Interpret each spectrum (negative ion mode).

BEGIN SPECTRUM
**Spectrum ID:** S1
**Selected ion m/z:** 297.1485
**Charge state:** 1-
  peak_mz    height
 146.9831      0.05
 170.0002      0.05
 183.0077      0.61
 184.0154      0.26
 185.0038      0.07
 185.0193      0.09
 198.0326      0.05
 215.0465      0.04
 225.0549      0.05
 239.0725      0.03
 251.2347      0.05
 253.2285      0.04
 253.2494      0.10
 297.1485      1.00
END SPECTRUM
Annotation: Tentative composition C19H21O3-. This scan alone may not settle the call. Confidence 0.82. Eluted at 9.2 min. CE 21.
Fragment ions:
- m/z 225.0549 C14H9O3- (C5H12 lost)
- m/z 297.1485 C19H21O3- (precursor)

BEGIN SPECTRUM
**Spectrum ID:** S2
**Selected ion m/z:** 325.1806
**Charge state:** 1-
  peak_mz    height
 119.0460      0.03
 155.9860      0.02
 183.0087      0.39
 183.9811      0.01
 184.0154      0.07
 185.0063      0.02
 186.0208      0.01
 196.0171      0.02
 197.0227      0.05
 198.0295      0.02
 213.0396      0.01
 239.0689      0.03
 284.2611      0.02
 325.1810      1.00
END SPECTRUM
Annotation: Ion formula C18H29O3S-; adduct and structure open. This scan alone may not settle the call. Eluted at 9.3 min. CE 24.

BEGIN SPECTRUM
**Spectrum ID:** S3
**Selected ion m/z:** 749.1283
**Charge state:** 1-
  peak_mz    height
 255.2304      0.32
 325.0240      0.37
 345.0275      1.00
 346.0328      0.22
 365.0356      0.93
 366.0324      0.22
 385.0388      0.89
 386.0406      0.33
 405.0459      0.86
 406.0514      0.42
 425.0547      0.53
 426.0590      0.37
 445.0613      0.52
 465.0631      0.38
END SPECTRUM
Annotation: Formula candidates: C23H35N4O20P2- 0.54. If right, neutral C23H36N4O20P2, [M-H]-. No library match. Eluted at 9.3 min. CE 57.

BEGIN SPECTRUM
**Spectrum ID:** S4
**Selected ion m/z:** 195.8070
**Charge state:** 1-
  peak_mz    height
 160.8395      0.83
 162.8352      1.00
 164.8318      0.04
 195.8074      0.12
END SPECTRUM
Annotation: Reads as inorganic or metal-containing ion. Confidence 0.80. Eluted at 9.3 min. CE 13.2.

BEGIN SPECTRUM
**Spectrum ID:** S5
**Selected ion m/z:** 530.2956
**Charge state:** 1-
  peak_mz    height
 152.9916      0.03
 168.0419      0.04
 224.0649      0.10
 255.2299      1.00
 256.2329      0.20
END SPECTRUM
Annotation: Tentative composition C24H50ClNO7P-. This ion alone may not settle the call. Confidence 0.53. Eluted at 9.3 min. CE 40.
Fragment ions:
- m/z 255.2299 C16H31O2-

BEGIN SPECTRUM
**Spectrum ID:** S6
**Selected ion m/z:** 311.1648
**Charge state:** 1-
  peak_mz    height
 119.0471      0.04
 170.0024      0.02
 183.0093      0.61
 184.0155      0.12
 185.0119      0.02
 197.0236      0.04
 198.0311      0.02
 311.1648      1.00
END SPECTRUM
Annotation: Ion formula C17H27O3S-; adduct and structure open. This scan alone may not settle the call. Eluted at 9.3 min. CE 22.

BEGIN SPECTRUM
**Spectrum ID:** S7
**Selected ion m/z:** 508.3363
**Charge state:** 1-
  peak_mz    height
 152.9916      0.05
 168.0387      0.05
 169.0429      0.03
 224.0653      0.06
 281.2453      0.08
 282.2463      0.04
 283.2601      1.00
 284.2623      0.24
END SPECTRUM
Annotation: Tentative composition C25H51NO7P-. This ion alone may not settle the call. Eluted at 9.3 min. CE 38.2.

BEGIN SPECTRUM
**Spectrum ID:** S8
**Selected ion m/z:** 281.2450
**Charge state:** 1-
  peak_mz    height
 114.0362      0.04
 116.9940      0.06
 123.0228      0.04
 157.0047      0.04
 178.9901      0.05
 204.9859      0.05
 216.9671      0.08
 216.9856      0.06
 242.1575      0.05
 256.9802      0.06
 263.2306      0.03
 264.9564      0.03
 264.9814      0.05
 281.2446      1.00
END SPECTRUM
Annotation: Tentative composition C18H33O2-. This scan alone may not settle the call. Eluted at 9.3 min. CE 20.

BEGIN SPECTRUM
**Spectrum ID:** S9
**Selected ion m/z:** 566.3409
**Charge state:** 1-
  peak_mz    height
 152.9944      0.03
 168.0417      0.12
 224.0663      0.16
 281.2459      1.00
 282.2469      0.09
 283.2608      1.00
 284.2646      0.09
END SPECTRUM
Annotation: Tentative composition C27H53NO9P-. This scan alone may not settle the call. Confidence 0.86. Eluted at 9.4 min. CE 43.
Fragment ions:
- m/z 224.0663 C7H15NO5P-
- m/z 281.2459 C18H33O2-
- m/z 283.2608 C18H35O2-

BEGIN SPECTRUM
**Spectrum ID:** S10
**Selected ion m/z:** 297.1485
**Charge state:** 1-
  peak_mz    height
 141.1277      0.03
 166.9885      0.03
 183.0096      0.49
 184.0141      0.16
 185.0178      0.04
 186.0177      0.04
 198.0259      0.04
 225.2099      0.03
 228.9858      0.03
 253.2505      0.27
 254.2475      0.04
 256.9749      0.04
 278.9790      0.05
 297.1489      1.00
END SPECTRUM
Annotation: Tentative composition C19H21O3-. This scan alone may not settle the call. Eluted at 9.4 min. CE 21.

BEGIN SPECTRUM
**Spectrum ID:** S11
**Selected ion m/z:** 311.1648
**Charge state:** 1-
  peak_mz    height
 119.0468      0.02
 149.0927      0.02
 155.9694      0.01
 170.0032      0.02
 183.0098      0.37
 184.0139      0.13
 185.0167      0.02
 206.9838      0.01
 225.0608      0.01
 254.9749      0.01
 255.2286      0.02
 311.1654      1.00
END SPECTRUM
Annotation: Ion C17H27O3S-, likely [M-H]- of C17H28O3S; structure open. This scan alone may not settle the call. Confidence 0.88. Eluted at 9.5 min. CE 22.
Fragment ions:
- m/z 183.0098 C8H7O3S-
- m/z 311.1654 C17H27O3S- (precursor)
Possible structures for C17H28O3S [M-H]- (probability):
- 24% 4-undecylbenzenesulfonic acid, CCCCCCCCCCCc1ccc(S(=O)(=O)O)cc1
- 76% none of these

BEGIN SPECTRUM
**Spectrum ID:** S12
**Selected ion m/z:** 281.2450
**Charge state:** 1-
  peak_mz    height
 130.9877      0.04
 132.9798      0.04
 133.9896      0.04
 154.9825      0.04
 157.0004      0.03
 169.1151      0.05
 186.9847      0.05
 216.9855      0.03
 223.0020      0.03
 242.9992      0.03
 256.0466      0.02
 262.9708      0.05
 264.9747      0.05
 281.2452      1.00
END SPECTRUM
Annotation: Tentative composition C18H33O2-. This scan alone may not settle the call. Eluted at 9.5 min. CE 20.

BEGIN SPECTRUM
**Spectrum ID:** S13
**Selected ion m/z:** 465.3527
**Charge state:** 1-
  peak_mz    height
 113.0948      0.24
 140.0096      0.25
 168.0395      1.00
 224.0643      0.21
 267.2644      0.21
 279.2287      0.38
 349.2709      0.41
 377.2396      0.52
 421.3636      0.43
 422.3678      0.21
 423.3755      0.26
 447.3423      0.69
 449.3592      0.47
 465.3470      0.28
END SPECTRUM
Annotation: Tentative composition C28H49O5-. This scan alone may not settle the call. Some main peaks are unassigned, so the spectrum may be mixed. Eluted at 9.5 min. CE 35.

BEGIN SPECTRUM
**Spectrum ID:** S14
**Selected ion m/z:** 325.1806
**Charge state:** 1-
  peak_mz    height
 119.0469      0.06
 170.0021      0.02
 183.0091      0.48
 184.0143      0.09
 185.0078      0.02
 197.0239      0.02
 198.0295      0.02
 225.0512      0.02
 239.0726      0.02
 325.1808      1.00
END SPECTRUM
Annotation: Likely iron adduct ion: FeC12H33N2O4-. Confidence 0.54. Eluted at 9.6 min. CE 24.

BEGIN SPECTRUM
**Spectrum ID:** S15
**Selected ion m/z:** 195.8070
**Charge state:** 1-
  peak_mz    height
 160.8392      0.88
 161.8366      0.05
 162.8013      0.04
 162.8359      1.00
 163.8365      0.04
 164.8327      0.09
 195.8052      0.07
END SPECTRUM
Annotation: Reads as inorganic or metal-containing ion. Confidence 0.80. Eluted at 9.6 min. CE 13.2.

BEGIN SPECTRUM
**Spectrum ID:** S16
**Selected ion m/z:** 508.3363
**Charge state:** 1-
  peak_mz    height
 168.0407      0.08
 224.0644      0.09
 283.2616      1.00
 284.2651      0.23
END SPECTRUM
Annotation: Tentatively CCCCCCCCCCCCCCCCCC(=O)OCC(O)COP(=O)(O)OCCN(C)C or a related isomer (C25H52NO7P, [M-H]-). Confidence 0.52. Eluted at 9.6 min. CE 38.2.
Fragment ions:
- m/z 283.2616 C18H35O2-
Possible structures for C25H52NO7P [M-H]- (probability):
- 29% CCCCCCCCCCCCCCCCCC(=O)OCC(O)COP(=O)(O)OCCN(C)C
- 71% none of these

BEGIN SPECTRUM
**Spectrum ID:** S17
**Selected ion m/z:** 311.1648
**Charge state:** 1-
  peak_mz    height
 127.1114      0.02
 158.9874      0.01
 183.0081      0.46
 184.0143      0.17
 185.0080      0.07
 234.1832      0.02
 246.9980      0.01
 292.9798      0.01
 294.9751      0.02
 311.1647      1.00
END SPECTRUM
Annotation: Ion formula C17H27O3S-; adduct and structure open. This scan alone may not settle the call. Eluted at 9.6 min. CE 22.

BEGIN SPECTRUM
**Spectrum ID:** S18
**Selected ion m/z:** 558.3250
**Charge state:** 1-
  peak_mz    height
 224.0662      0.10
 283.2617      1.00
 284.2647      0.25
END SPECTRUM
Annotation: Formula candidates: C28H48NO10- 0.49. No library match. Eluted at 9.7 min. CE 42.2.

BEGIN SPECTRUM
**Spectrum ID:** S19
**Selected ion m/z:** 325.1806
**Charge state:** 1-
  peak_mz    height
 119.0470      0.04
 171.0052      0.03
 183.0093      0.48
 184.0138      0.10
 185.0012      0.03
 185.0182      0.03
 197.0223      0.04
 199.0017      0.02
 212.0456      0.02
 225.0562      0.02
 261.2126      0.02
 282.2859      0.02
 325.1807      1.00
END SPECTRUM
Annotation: Likely iron adduct ion: FeC12H33N2O4-. Confidence 0.54. Eluted at 9.7 min. CE 24.

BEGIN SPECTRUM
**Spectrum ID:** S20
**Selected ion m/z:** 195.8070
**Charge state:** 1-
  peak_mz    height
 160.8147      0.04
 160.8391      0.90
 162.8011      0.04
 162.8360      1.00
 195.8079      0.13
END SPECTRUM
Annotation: Reads as inorganic or metal-containing ion. Confidence 0.80. Eluted at 9.8 min. CE 13.2.

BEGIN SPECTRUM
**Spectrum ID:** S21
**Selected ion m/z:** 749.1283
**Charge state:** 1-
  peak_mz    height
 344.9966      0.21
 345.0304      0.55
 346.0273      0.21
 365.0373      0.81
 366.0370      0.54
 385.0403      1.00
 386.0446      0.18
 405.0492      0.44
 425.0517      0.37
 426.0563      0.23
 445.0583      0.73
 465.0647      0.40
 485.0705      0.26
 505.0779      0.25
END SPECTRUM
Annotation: Formula candidates: C23H35N4O20P2- 0.63. If right, neutral C23H36N4O20P2, [M-H]-. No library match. Eluted at 9.8 min. CE 57.

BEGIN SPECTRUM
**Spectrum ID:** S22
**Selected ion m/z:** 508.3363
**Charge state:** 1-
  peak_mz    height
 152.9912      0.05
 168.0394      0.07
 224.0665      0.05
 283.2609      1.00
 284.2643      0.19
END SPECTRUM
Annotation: Tentatively CCCCCCCCCCCCCCCCCC(=O)OCC(O)COP(=O)(O)OCCN(C)C or a related isomer (C25H52NO7P, [M-H]-). Confidence 0.52. Eluted at 9.8 min. CE 38.2.
Fragment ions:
- m/z 224.0665 C7H15NO5P-
- m/z 283.2609 C18H35O2-
Possible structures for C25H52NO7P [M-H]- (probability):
- 29% CCCCCCCCCCCCCCCCCC(=O)OCC(O)COP(=O)(O)OCCN(C)C
- 71% none of these

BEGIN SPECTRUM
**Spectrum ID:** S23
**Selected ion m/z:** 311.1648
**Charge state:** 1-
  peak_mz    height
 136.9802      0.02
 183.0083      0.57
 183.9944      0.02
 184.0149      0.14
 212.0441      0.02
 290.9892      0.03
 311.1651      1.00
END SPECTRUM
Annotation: Ion formula C17H27O3S-; adduct and structure open. This scan alone may not settle the call. Eluted at 9.8 min. CE 22.

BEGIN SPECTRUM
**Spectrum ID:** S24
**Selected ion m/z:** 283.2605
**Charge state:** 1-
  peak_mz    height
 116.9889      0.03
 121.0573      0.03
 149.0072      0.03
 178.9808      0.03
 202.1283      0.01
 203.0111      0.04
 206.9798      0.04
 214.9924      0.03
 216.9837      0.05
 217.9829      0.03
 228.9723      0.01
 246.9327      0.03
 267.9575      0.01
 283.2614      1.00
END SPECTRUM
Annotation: Ion formula C18H35O2-; adduct and structure open. May be an in-source fragment. Eluted at 9.9 min. CE 20.2.

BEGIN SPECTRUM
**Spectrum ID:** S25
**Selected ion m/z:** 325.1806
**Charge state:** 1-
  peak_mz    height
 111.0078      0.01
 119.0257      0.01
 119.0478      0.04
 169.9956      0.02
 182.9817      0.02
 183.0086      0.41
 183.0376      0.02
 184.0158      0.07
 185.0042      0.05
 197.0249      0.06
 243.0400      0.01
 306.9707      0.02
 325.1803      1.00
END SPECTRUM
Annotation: Ion formula C18H29O3S-; adduct and structure open. This scan alone may not settle the call. Eluted at 9.9 min. CE 24.

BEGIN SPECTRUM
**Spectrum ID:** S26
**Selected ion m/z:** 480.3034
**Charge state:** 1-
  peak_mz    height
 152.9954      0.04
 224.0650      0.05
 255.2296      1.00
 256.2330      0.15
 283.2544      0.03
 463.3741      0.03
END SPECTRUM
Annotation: Ion C23H47NO7P-, likely [M-H]- of C23H48NO7P; structure open. Class: Glycerophospholipids. Confidence 0.81. Eluted at 9.9 min. CE 36.
Fragment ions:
- m/z 255.2296 C16H31O2-
Possible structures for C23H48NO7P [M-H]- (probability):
- 26% CCCCCCCCCCCCCCCC(=O)OCC(O)COP(=O)(O)OCCN(C)C
- 5% CCCCCCCCCCCCCCCC(=O)OC(COCC)COP(=O)(O)OCCN
- 69% none of these

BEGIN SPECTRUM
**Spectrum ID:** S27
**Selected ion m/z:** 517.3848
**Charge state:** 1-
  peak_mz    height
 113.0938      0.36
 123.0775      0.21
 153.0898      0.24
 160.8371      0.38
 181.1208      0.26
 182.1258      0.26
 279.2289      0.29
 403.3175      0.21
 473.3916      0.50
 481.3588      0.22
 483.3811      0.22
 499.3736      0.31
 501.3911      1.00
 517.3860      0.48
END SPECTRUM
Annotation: Precursor loses H2O to 499.3736. Formula: undetermined. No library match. Eluted at 10.0 min. CE 39.

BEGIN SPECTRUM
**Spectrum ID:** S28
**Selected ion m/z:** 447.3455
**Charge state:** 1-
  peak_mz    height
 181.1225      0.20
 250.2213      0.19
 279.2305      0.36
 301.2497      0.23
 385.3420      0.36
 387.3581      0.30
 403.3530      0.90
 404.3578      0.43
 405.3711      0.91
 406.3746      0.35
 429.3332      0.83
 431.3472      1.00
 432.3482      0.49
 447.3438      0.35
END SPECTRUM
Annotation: Tentative composition C28H47O4-. Some main peaks are unassigned, so the spectrum may be mixed. Eluted at 10.0 min. CE 33.

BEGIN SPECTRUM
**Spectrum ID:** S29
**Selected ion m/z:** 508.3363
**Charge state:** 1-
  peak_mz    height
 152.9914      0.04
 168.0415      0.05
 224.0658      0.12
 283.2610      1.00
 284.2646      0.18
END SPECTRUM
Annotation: Tentative composition C25H51NO7P-. This ion alone may not settle the call. Confidence 0.81. Eluted at 10.0 min. CE 38.2.
Fragment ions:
- m/z 283.2610 C18H35O2-

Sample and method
Organism: Homo sapiens
Instrument: Agilent 6550 QTOF
Preparation in this study: Chloroform-methanol (2:1) extraction split into aqueous and organic fractions, reconstituted in methanol-water with reserpine internal standard; HILIC and RPLC on Agilent 6550 Q-TOF, positive and negative ionization.
Method: RPLC negative mode
Clinical group: unexplained infertility
Material: follicular fluid
Sample: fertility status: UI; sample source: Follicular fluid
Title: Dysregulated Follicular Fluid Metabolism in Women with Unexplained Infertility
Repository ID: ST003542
